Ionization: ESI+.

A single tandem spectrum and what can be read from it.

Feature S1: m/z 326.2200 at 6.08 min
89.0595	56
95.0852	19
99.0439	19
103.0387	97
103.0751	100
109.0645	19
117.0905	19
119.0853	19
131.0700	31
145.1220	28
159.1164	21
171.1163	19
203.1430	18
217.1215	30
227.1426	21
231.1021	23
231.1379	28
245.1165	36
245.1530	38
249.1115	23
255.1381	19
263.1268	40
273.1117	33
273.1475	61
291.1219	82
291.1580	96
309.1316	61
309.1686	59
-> By mass alone: 171.1163 C13H15+, 159.1164 C12H15+, 145.1220 C8H17O2+, 119.0853 C9H11+, 117.0905 C6H13O2+, 109.0645 C7H9O+, 103.0751 C5H11O2+, 103.0387 C4H7O3+, 99.0439 C5H7O2+, 95.0852 C7H11+, 89.0595 C4H9O2+. Often a marker: 89.0595 (polyethylene glycol unit); isomers are possible.
